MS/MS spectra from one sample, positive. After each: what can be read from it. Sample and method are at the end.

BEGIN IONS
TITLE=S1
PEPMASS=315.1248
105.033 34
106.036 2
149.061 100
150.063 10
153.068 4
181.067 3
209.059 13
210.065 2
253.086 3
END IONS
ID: Likely Diethylene glycol dibenzoate, O=C(OCCOCCOC(=O)c1ccccc1)c1ccccc1 or a close isomer (C18H18O5, [M+H]+). Confidence 0.88. It comes off at 291 s.
Ranked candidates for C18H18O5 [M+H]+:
  Diethylene glycol dibenzoate, O=C(OCCOCCOC(=O)c1ccccc1)c1ccccc1 (0.48)
  none of these (0.52)
Assigned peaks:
  m/z 105.033 C7H5O+
  m/z 149.061 C9H9O2+ (C9H10O3 lost)
  m/z 209.059 C14H9O2+ (C4H10O3 lost)

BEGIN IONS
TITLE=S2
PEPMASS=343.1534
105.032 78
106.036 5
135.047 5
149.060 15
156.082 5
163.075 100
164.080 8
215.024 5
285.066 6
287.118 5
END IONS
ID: [M+H]+ of C20H22O5; best candidate, uncertain: Di(propylene glycol) dibenzoate, CC(COCC(C)OC(=O)c1ccccc1)OC(=O)c1ccccc1. Likely class: Benzene and substituted derivatives. Confidence 0.60. It comes off at 301 s.
Ranked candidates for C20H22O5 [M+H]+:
  Di(propylene glycol) dibenzoate, CC(COCC(C)OC(=O)c1ccccc1)OC(=O)c1ccccc1 (0.60)
  2-(2-benzoyloxypropoxy)propyl benzoate, CC(COC(=O)c1ccccc1)OCC(C)OC(=O)c1ccccc1 (0.11)
  3-(3-benzoyloxypropoxy)propyl benzoate, O=C(OCCCOCCCOC(=O)c1ccccc1)c1ccccc1 (0.10)
  2-(1-benzoyloxypropan-2-yloxy)propyl benzoate, CC(COC(=O)c1ccccc1)OC(C)COC(=O)c1ccccc1 (0.09)
  none of these (0.10)
Assigned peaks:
  m/z 105.032 C7H5O+
  m/z 149.060 C9H9O2+ (C11H14O3 lost)
  m/z 163.075 C10H11O2+ (C10H12O3 lost)

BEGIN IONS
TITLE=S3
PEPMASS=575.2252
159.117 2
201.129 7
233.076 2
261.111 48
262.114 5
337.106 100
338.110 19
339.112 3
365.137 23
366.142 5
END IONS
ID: Tentative composition C31H36NaO9+. Confidence 0.60. It comes off at 303 s.
Assigned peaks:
  m/z 201.129 C14H17O+

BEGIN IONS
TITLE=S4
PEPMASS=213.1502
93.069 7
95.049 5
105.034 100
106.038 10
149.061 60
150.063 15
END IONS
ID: Composition C12H21O3+; not identified further. This scan alone may not settle the call. Confidence 0.97. It comes off at 282 s.
Assigned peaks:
  m/z 93.069 C7H9+ (C5H12O3 lost)
  m/z 95.049 C6H7O+ (C6H14O2 lost)
  m/z 105.034 C7H5O+ (C5H16O2 lost)

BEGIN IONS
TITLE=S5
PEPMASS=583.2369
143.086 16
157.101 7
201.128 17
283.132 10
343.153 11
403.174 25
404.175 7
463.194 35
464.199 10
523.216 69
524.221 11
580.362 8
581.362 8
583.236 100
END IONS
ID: Tentative composition C26H40NaO13+. Confidence 0.58. It comes off at 302 s.
Assigned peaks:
  m/z 143.086 C11H11+
  m/z 201.128 C14H17O+
  m/z 343.153 C18H24NaO5+
  m/z 403.174 C20H28NaO7+ (C6H12O6 lost)
  m/z 523.216 C24H36NaO11+ (C2H4O2 lost)
  m/z 583.236 precursor

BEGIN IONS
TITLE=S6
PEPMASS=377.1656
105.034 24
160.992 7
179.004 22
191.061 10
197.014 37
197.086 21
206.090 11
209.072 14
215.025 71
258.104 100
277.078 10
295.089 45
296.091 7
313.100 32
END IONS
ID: Formula candidates: C18H25N4O3S+ (score 0.17, explains 100%). It comes off at 278 s.

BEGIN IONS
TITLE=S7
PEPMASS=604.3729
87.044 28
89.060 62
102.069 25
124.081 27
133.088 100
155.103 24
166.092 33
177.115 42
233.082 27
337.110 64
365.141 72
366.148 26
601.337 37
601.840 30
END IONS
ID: Fragments with one fitting formula: 89.060 C4H9O2+, 87.044 C4H7O2+. It comes off at 246 s.

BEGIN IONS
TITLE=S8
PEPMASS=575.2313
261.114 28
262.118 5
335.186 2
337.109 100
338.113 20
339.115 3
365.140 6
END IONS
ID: Tentative composition C31H36NaO9+. This scan alone may not settle the call. Confidence 0.73. It comes off at 265 s.
Assigned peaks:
  m/z 261.114 C15H17O4+

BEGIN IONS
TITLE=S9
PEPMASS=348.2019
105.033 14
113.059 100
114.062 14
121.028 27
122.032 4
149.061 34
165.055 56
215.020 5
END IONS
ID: [M+NH4]+ of C16H26O7, probably Tetraethylene glycol dimethacrylate, C=C(C)C(=O)OCCOCCOCCOCCOC(=O)C(=C)C. Confidence 0.76. It comes off at 309 s.
Ranked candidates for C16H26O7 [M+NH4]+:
  Tetraethylene glycol dimethacrylate, C=C(C)C(=O)OCCOCCOCCOCCOC(=O)C(=C)C (0.76)
  none of these (0.24)
Assigned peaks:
  m/z 105.033 C7H5O+
  m/z 113.059 C6H9O2+
  m/z 121.028 C7H5O2+
  m/z 149.061 C9H9O2+ (C7H21NO5 lost)
  m/z 165.055 C9H9O3+ (C7H21NO4 lost)

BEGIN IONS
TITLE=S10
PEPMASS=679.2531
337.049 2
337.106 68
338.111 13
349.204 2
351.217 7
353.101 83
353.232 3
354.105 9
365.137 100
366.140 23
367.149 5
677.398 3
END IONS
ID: Formula candidates: C40H39O10+ (score 0.13, explains 97%). It comes off at 306 s.

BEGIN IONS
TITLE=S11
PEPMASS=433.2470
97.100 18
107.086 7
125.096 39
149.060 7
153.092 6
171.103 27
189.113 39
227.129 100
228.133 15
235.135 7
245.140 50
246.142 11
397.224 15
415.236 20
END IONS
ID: Reads as magnesium adduct ion (MgC18H39N3O5S+). Confidence 0.54. It comes off at 291 s.

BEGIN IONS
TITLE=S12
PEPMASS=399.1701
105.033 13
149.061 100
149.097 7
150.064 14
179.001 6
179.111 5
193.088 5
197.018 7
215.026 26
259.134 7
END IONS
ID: Likely formula C19H26O9 ([M+H]+, ion C19H27O9+). Likely class: Benzene and substituted derivatives. Confidence 0.87. It comes off at 269 s.
Ranked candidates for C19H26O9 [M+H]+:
  O=C(O)CCC(=O)OCCOCCOCCOCCOC(=O)c1ccccc1 (in silico) (0.20)
  none of these (0.80)
Assigned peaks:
  m/z 105.033 C7H5O+
  m/z 149.061 C9H9O2+
  m/z 149.097 C10H13O+
  m/z 193.088 C11H13O3+
  m/z 259.134 C16H19O3+ (C3H8O6 lost)

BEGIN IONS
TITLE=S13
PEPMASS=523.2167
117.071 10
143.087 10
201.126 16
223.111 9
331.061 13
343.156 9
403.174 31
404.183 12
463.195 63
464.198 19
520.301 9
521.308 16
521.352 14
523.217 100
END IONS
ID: Likely formula C24H36O11 ([M+Na]+, ion C24H36NaO11+). This scan alone may not settle the call. Confidence 0.86. It comes off at 300 s.
Assigned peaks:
  m/z 117.071 C9H9+
  m/z 143.087 C11H11+
  m/z 331.061 C11H16NaO10+ (C13H20O lost)
  m/z 343.156 C18H24NaO5+ (C6H12O6 lost)
  m/z 463.195 C22H32NaO9+ (C2H4O2 lost)
  m/z 523.217 precursor

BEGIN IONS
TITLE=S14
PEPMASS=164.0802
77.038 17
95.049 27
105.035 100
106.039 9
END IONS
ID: Composition C10H11O2+; not identified further. What was isolated is the M+1 isotope of that ion. Confidence 0.92. It comes off at 271 s.

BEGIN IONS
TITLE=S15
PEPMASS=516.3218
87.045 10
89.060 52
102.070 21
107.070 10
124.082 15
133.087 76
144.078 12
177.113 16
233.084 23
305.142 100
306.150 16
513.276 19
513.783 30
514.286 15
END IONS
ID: Tentative composition C26H46NO9+. This scan alone may not settle the call. It comes off at 237 s.

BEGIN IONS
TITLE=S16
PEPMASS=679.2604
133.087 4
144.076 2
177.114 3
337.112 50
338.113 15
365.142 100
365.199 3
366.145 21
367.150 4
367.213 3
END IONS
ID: Formula candidates: C33H43O15+ (score 0.48, explains 94%). It comes off at 251 s.

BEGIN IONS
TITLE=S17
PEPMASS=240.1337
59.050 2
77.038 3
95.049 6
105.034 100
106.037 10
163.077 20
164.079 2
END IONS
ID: Tentative composition C13H19O4+. What was isolated is the M+1 isotope of that ion. Confidence 0.72. It comes off at 278 s.

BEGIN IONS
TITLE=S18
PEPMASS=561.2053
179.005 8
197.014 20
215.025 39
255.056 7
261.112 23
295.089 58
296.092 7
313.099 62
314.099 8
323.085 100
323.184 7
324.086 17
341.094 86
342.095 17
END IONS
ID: Formula candidates: C22H33N4O13+ (score 0.08, explains 100%). It comes off at 279 s.

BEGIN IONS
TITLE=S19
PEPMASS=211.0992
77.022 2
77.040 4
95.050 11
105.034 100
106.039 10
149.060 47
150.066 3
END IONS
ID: [M+H]+ of C11H14O4, probably 2-(2-Hydroxyethoxy)ethyl benzoate, O=C(OCCOCCO)c1ccccc1. Likely class: Benzene and substituted derivatives. Confidence 0.75. It comes off at 261 s.
Ranked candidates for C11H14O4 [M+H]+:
  2-(2-Hydroxyethoxy)ethyl benzoate, O=C(OCCOCCO)c1ccccc1 (0.75)
  none of these (0.25)
Assigned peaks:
  m/z 95.050 C6H7O+ (C5H8O3 lost)
  m/z 105.034 C7H5O+ benzoyl
  m/z 149.060 C9H9O2+ (C2H6O2 lost)

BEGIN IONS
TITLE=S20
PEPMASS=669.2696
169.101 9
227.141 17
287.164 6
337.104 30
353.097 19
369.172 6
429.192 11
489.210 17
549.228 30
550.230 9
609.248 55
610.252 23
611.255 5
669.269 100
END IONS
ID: Tentative composition C30H46NaO15+. Confidence 0.69. It comes off at 317 s.
Assigned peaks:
  m/z 169.101 C13H13+
  m/z 429.192 C22H30NaO7+
  m/z 489.210 C24H34NaO9+ (C6H12O6 lost)
  m/z 609.248 C28H42NaO13+ (C2H4O2 lost)
  m/z 669.269 precursor

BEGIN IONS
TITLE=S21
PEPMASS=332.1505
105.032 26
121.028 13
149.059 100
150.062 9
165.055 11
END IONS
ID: [M+NH4]+ of C18H18O5, probably Diethylene glycol dibenzoate, O=C(OCCOCCOC(=O)c1ccccc1)c1ccccc1. Likely class: Benzene and substituted derivatives. This scan alone may not settle the call. Confidence 0.82. It comes off at 306 s.
Ranked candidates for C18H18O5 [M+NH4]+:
  Diethylene glycol dibenzoate, O=C(OCCOCCOC(=O)c1ccccc1)c1ccccc1 (0.82)
  none of these (0.18)
Assigned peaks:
  m/z 105.032 C7H5O+ benzoyl
  m/z 121.028 C7H5O2+
  m/z 149.059 C9H9O2+ (C9H13NO3 lost)
  m/z 165.055 C9H9O3+ (C9H13NO2 lost)

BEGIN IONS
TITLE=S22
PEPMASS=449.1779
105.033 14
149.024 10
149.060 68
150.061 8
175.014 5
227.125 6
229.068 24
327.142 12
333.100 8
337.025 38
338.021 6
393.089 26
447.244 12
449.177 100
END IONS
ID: Tentative composition C21H30NaO9+. This scan alone may not settle the call. Confidence 0.87. It comes off at 310 s.
Assigned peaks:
  m/z 149.024 C8H5O3+
  m/z 149.060 C9H9O2+
  m/z 227.125 C10H20NaO4+
  m/z 449.177 precursor

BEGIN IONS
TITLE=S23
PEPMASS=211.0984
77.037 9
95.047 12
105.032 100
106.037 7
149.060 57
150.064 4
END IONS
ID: [M+H]+ of C11H14O4, probably 2-(2-Hydroxyethoxy)ethyl benzoate, O=C(OCCOCCO)c1ccccc1. Likely class: Benzene and substituted derivatives. Confidence 0.75. It comes off at 301 s.
Ranked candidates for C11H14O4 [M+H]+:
  2-(2-Hydroxyethoxy)ethyl benzoate, O=C(OCCOCCO)c1ccccc1 (0.75)
  none of these (0.25)
Assigned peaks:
  m/z 77.037 C6H5+ phenyl
  m/z 105.032 C7H5O+ benzoyl
  m/z 149.060 C9H9O2+ (C2H6O2 lost)

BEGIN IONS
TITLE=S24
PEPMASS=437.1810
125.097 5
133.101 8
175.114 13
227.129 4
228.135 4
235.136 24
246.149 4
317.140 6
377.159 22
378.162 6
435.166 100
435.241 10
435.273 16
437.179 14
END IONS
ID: Likely formula C20H30O9 ([M+Na]+, ion C20H30NaO9+). It comes off at 288 s.

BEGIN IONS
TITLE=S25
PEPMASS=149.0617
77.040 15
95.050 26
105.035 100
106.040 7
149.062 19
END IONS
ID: Composition C9H9O2+; not identified further. This scan alone may not settle the call. Confidence 0.94. It comes off at 243 s.
Ranked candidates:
  2-Hydroxyethyl benzoate, O=C(OCCO)c1ccccc1 as [M+H-H2O]+ (0.19)
  Vinyl benzoate, C=COC(=O)c1ccccc1 as [M+H]+ (0.13)
  none of these (0.68)
Assigned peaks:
  m/z 77.040 C6H5+ (C3H4O2 lost)
  m/z 95.050 C6H7O+ (C3H2O lost)
  m/z 105.035 C7H5O+ (C2H4O lost)
  m/z 149.062 precursor

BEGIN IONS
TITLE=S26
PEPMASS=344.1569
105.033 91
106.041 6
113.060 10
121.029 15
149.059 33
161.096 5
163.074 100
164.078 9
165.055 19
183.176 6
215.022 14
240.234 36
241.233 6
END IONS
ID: Tentative composition C20H23O5+. What was isolated is the M+1 isotope of that ion. Confidence 0.51. It comes off at 312 s.

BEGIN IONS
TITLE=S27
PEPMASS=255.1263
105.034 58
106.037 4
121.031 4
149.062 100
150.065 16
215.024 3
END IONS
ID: [M+H]+ of C13H18O5; best candidate, uncertain: 2-[2-(2-hydroxyethoxy)ethoxy]ethyl benzoate, O=C(OCCOCCOCCO)c1ccccc1. This scan alone may not settle the call. Confidence 0.59. It comes off at 234 s.
Ranked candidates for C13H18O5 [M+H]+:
  2-[2-(2-hydroxyethoxy)ethoxy]ethyl benzoate, O=C(OCCOCCOCCO)c1ccccc1 (0.59)
  none of these (0.41)
Assigned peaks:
  m/z 105.034 C7H5O+ (C6H14O4 lost)
  m/z 149.062 C9H9O2+ (C4H10O3 lost)

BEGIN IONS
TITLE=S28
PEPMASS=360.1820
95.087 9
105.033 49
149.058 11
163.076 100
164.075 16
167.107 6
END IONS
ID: [M+NH4]+ of C20H22O5; best candidate, uncertain: Di(propylene glycol) dibenzoate, CC(COCC(C)OC(=O)c1ccccc1)OC(=O)c1ccccc1. Likely class: Benzene and substituted derivatives. Confidence 0.62. It comes off at 300 s.
Ranked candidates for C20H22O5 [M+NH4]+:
  Di(propylene glycol) dibenzoate, CC(COCC(C)OC(=O)c1ccccc1)OC(=O)c1ccccc1 (0.62)
  2-(2-benzoyloxypropoxy)propyl benzoate, CC(COC(=O)c1ccccc1)OCC(C)OC(=O)c1ccccc1 (0.14)
  2-(1-benzoyloxypropan-2-yloxy)propyl benzoate, CC(COC(=O)c1ccccc1)OC(C)COC(=O)c1ccccc1 (0.06)
  3-(3-benzoyloxypropoxy)propyl benzoate, O=C(OCCCOCCCOC(=O)c1ccccc1)c1ccccc1 (0.04)
  none of these (0.14)
Assigned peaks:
  m/z 95.087 C7H11+
  m/z 105.033 C7H5O+
  m/z 149.058 C9H9O2+
  m/z 163.076 C10H11O2+ (C10H15NO3 lost)
  m/z 167.107 C10H15O2+ (C10H11NO3 lost)

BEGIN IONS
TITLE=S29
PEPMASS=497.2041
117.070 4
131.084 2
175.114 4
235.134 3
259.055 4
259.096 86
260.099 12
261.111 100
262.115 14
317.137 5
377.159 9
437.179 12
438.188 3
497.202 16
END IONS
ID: Likely formula C22H34O11 ([M+Na]+, ion C22H34NaO11+). This scan alone may not settle the call. Confidence 0.86. It comes off at 286 s.
Assigned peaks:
  m/z 317.137 C16H22NaO5+ (C6H12O6 lost)
  m/z 437.179 C20H30NaO9+ (C2H4O2 lost)
  m/z 497.202 precursor

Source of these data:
Source: Homo sapiens
MS platform: maXis
Preparation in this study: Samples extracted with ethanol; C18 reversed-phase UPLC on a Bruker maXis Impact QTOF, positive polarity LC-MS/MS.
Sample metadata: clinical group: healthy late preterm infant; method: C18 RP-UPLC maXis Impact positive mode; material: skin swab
